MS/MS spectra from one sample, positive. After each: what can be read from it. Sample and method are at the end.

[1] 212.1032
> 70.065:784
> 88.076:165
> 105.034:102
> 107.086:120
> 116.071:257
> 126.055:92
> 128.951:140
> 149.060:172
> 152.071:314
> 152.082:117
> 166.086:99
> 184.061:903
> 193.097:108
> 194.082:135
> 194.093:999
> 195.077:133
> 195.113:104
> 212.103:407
Ion C9H14N3O3+, likely [M+H]+ of C9H13N3O3; structure open. Eluted at 0.4 min.
Assigned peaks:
  212.103: C9H14N3O3+ precursor
  195.077: C9H11N2O3+ loss of NH3
  194.093: C9H12N3O2+ loss of H2O
  152.082: C7H10N3O+ loss of C2H4O2
  152.071: C8H10NO2+ loss of CH4N2O
  126.055: C6H8NO2+ loss of C3H6N2O
  116.071: C5H10NO2+ loss of C4H4N2O
  107.086: C8H11+ loss of CH3N3O3
  105.034: C7H5O+ loss of C2H9N3O2
  88.076: C4H10NO+ loss of C5H4N2O2
  70.065: C4H8N+ loss of C5H6N2O3

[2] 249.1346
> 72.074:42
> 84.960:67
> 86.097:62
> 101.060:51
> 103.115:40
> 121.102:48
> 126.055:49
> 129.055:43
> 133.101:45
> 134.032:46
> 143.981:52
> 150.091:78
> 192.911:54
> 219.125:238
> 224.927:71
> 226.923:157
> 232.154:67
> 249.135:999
Mass differences fit CH2O to 219.125. Small ions: 150.091 C9H12NO+, 133.101 C10H13+, 129.055 C6H9O3+, 126.055 C6H8NO2+, 121.102 C9H13+, 101.060 C5H9O2+, 86.097 C5H12N+. Often a marker: 86.097 (leucine or isoleucine immonium); isomers are possible. Eluted at 0.5 min.

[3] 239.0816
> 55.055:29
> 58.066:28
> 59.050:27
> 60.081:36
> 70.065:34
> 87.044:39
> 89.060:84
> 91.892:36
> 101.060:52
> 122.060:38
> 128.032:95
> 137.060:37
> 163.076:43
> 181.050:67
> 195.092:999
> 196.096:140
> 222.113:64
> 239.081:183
Ion C14H11N2O2+, likely [M+H]+ of C14H10N2O2; structure open. Eluted at 0.5 min.
Assigned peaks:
  239.081: C14H11N2O2+ precursor
  195.092: C13H11N2+ loss of CO2

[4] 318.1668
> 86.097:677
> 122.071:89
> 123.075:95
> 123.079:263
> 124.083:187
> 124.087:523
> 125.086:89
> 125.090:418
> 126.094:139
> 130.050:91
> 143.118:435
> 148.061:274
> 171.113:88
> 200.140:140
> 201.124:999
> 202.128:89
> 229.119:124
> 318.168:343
Ion C13H24N3O6+, likely [M+H]+ of C13H23N3O6; structure open. A better scan would help confirm this. Eluted at 0.6 min.
Assigned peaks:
  318.168: C13H24N3O6+ precursor
  229.119: C10H17N2O4+ loss of C3H7NO2
  201.124: C9H17N2O3+ loss of C4H7NO3
  200.140: C9H18N3O2+ loss of C4H6O4
  171.113: C8H15N2O2+ loss of C5H9NO4
  148.061: C5H10NO4+ loss of C8H14N2O2
  143.118: C7H15N2O+ loss of C6H9NO5
  130.050: C5H8NO3+ loss of C8H16N2O3
  124.087: C6H10N3+ loss of C7H14O6
  123.079: C6H9N3+•
  122.071: C6H8N3+ loss of C7H16O6
  86.097: C5H12N+

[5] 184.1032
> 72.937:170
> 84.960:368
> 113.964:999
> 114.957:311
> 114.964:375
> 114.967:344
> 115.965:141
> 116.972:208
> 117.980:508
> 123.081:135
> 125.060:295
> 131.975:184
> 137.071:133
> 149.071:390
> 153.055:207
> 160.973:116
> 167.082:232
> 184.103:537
Unknown. Eluted at 1.0 min.

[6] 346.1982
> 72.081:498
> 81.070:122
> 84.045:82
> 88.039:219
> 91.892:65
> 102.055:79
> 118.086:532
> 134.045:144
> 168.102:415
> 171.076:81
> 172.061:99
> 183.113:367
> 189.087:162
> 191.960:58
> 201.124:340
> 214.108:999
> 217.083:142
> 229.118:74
Ion C15H28N3O6+, likely [M+H]+ of C15H27N3O6; structure open. A better scan would help confirm this. Eluted at 1.0 min.
Assigned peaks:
  229.118: C10H17N2O4+ loss of C5H11NO2
  217.083: C8H13N2O5+ loss of C7H15NO
  214.108: C10H16NO4+ loss of C5H12N2O2
  201.124: C9H17N2O3+ loss of C6H11NO3
  189.087: C7H13N2O4+ loss of C8H15NO2
  183.113: C9H15N2O2+ loss of C6H13NO4
  172.061: C7H10NO4+ loss of C8H18N2O2
  171.076: C7H11N2O3+ loss of C8H17NO3
  168.102: C9H14NO2+ loss of C6H14N2O4
  134.045: C4H8NO4+
  118.086: C5H12NO2+
  102.055: C4H8NO2+
  88.039: C3H6NO2+
  84.045: C4H6NO+
  81.070: C6H9+
  72.081: C4H10N+
Candidates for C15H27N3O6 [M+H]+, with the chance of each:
  Glu-Val-Val, CC(C)C(NC(=O)C(NC(=O)C(N)CCC(=O)O)C(C)C)C(=O)O (33%)
  not listed (67%)

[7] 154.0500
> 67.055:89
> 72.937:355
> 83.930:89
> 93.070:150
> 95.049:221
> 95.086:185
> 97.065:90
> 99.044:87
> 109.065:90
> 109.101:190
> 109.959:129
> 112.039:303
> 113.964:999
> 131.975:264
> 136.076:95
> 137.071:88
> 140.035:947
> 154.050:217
Ion C7H8NO3+, likely [M+H]+ of C7H7NO3; structure open. Some main peaks are unassigned, so the spectrum may be mixed. Eluted at 1.8 min.

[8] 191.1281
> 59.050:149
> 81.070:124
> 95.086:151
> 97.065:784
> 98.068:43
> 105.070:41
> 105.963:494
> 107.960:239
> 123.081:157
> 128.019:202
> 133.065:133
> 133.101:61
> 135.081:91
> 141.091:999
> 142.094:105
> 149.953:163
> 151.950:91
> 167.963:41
Ion C9H19O4+, likely [M+H]+ of C9H18O4; structure open. Eluted at 2.3 min.
Assigned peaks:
  141.091: C8H13O2+ loss of CH6O2
  123.081: C8H11O+ loss of CH8O3
  105.070: C8H9+ loss of CH10O4
  97.065: C6H9O+ loss of C3H10O3
  95.086: C7H11+ loss of C2H8O4
  81.070: C6H9+ loss of C3H10O4
  59.050: C3H7O+ loss of C6H12O3
Candidates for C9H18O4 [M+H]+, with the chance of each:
  4,5-dimethoxy-4,6-dimethyloxan-2-ol, COC1C(C)OC(O)CC1(C)OC (29%)
  4,6-dimethoxy-2,4-dimethyloxan-3-ol, COC1CC(C)(OC)C(O)C(C)O1 (3%)
  not listed (68%)

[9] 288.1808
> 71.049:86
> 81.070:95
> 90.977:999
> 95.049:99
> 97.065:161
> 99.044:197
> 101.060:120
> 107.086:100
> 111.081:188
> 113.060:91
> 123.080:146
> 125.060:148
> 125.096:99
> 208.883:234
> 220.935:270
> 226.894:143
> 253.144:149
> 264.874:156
Tentative composition C14H26NO5+. Another ion of the same compound would help confirm this. Some main peaks are unassigned, so the spectrum may be mixed. Eluted at 3.5 min.

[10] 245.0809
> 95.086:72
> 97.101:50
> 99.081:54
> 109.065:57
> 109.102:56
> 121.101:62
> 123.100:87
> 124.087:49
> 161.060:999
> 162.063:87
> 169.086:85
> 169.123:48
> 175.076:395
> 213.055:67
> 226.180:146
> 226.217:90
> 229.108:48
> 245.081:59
Tentative composition C14H13O4+. A better scan would help confirm this. Eluted at 3.9 min.
Assigned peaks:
  245.081: C14H13O4+ precursor
  213.055: C13H9O3+ loss of CH4O
  175.076: C11H11O2+ loss of C3H2O2
  161.060: C10H9O2+ loss of C4H4O2
  109.065: C7H9O+ loss of C7H4O3

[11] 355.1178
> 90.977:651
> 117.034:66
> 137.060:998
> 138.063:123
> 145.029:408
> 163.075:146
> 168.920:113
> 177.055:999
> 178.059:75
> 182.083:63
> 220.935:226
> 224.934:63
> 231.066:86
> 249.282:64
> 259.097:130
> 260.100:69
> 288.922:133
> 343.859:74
Ion C20H19O6+, likely [M+H]+ of C20H18O6; structure open. Eluted at 4.3 min.
Assigned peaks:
  259.097: C15H15O4+ loss of C5H4O2
  231.066: C13H11O4+ loss of C7H8O2
  177.055: C10H9O3+ loss of C10H10O3
  163.075: C10H11O2+ loss of C10H8O4
  145.029: C9H5O2+
  137.060: C8H9O2+
  117.034: C8H5O+
Candidates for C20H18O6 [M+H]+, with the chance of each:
  COc1cc(C=CC(=O)C(=C=O)Cc2ccc(O)c(OC)c2)ccc1O (13%)
  COc1cc(C=CC(=O)CC(=O)C=Cc2ccc(O)c(O)c2)ccc1O (7%)
  1,6-bis(4-hydroxy-3-methoxyphenyl)hexa-1,5-diene-3,4-dione, COc1cc(C=CC(=O)C(=O)C=Cc2ccc(O)c(OC)c2)ccc1O (4%)
  not listed (76%)

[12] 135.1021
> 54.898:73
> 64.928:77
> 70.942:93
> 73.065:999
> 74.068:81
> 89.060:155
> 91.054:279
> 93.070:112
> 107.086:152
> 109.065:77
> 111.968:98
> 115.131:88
Likely 2-(2-Ethoxyethoxy)ethanol, CCOCCOCCO (C6H14O3, [M+H]+). Class: Organooxygen compounds. A better scan would help confirm this. Eluted at 4.9 min.
Assigned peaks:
  89.060: C4H9O2+ loss of C2H6O
  73.065: C4H9O+ loss of C2H6O2
Candidates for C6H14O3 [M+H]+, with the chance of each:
  2-(2-Ethoxyethoxy)ethanol, CCOCCOCCO (78%)
  not listed (22%)

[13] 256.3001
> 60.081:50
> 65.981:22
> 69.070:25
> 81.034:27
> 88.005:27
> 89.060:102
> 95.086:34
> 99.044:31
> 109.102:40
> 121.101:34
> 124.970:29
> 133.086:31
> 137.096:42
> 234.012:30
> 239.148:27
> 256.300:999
Tentative composition C17H38N+. This spectrum alone may not be enough to confirm it. Eluted at 5.7 min.

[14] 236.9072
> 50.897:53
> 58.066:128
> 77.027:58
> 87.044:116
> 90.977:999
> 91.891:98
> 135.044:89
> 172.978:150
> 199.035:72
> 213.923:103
Likely inorganic or metal-containing ion. Eluted at 9.7 min.

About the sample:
Sample origin: Homo sapiens
Mass spectrometer: Q Exactive
Study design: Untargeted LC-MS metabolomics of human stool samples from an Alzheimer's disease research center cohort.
Material: stool
Title: U19 Stanford ADRC Samples
MassIVE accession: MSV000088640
